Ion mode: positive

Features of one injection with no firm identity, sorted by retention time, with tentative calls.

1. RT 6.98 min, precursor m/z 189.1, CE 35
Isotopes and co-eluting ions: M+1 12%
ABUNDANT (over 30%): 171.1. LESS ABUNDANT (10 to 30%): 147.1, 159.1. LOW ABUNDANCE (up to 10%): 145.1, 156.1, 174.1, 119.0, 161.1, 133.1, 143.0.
Tentative composition C13H17O+. This spectrum alone may not be enough to confirm it.

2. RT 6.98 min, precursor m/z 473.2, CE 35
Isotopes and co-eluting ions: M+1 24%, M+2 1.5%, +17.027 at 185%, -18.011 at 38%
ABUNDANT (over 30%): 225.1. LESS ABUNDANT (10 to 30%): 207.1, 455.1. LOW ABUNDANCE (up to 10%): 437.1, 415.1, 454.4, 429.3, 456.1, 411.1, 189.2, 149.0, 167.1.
Tentative composition C22H33O11+. This spectrum alone may not be enough to confirm it.

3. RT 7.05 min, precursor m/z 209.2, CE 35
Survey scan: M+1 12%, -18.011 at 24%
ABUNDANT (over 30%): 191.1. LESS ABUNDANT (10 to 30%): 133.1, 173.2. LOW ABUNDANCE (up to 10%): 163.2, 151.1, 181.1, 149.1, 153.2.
Tentative composition C13H21O2+. This spectrum alone may not be enough to confirm it.

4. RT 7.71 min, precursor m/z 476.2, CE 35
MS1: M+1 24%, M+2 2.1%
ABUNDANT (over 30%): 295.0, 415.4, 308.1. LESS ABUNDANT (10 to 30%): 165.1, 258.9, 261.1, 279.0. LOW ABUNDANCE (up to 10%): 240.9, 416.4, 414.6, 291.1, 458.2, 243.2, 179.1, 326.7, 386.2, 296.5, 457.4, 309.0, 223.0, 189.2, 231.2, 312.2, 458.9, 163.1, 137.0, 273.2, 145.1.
Tentative composition C21H34NO11+. This spectrum alone may not be enough to confirm it.

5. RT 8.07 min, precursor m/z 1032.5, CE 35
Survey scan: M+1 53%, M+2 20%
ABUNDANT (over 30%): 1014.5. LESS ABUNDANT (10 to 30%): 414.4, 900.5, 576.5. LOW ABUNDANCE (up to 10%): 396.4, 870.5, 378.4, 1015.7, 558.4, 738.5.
Tentative composition C50H82NO21+. This spectrum alone may not be enough to confirm it.

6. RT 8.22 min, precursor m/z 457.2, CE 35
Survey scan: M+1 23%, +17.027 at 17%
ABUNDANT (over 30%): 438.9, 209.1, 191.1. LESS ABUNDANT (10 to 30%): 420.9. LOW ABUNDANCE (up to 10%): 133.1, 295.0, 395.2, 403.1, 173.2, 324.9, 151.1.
Tentative composition C22H33O10+. This spectrum alone may not be enough to confirm it.

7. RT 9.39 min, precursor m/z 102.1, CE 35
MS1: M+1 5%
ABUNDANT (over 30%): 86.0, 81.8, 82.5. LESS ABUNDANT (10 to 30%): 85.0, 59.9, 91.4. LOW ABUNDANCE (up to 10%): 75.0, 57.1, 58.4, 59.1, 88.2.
Tentative composition C5H12NO+. This spectrum alone may not be enough to confirm it.

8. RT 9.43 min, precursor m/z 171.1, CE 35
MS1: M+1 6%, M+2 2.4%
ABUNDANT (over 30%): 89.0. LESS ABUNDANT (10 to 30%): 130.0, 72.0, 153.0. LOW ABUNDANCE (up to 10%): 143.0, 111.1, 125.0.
Tentative composition C9H19N2O+. This spectrum alone may not be enough to confirm it.

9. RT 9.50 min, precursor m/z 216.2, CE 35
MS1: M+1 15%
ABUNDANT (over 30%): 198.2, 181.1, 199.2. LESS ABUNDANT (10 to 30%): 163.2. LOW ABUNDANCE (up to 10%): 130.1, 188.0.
Tentative composition C12H26NO2+. This spectrum alone may not be enough to confirm it.

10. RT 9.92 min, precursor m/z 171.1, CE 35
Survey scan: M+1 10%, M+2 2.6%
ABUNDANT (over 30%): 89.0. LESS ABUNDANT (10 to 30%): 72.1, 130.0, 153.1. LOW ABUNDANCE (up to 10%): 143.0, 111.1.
Tentative composition C9H19N2O+. This spectrum alone may not be enough to confirm it.

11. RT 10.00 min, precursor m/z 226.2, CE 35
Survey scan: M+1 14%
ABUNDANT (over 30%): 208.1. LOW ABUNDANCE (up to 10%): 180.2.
Tentative composition C13H24NO2+. This spectrum alone may not be enough to confirm it.

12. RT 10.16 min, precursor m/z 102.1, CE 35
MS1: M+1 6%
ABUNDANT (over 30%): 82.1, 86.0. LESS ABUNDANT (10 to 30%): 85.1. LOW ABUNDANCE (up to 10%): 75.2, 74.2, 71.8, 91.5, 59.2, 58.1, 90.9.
Tentative composition C5H12NO+. This spectrum alone may not be enough to confirm it.

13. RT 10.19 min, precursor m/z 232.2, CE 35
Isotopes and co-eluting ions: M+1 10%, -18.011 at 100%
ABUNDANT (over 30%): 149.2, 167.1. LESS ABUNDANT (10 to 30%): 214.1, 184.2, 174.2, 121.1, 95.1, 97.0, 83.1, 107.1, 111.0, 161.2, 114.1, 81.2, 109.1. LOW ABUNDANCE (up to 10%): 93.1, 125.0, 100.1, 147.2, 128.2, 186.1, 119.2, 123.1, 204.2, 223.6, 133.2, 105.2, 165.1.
Tentative composition C12H26NO3+. This spectrum alone may not be enough to confirm it.

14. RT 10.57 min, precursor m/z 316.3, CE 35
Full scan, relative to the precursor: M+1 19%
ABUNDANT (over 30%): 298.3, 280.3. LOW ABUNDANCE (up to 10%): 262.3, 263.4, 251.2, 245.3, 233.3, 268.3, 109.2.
Tentative composition C18H38NO3+. This spectrum alone may not be enough to confirm it.

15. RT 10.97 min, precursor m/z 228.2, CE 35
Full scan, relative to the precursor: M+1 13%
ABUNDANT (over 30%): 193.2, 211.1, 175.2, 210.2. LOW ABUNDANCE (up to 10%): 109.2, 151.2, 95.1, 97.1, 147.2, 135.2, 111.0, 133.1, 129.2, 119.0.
Tentative composition C13H26NO2+. This spectrum alone may not be enough to confirm it.

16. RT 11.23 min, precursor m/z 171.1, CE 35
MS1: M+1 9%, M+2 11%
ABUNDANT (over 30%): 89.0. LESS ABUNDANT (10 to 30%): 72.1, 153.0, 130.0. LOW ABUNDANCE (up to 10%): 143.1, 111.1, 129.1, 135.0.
Tentative composition C9H19N2O+. This spectrum alone may not be enough to confirm it.

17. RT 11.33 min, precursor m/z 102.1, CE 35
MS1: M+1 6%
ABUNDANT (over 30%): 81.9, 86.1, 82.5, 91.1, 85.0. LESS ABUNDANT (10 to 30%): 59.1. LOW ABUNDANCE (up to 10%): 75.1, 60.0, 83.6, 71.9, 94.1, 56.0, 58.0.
Tentative composition C5H12NO+. This spectrum alone may not be enough to confirm it.

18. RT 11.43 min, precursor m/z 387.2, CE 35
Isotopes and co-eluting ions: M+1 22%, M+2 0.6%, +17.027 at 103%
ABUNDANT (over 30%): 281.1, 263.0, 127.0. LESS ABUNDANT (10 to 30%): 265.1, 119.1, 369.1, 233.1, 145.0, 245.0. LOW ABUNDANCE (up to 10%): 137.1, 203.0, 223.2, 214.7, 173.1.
Tentative composition C22H27O6+. This spectrum alone may not be enough to confirm it.

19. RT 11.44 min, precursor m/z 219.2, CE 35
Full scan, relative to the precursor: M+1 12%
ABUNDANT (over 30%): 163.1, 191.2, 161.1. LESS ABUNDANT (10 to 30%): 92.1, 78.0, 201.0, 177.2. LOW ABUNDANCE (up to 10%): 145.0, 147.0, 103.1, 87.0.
Tentative composition C12H28OP+. This spectrum alone may not be enough to confirm it.
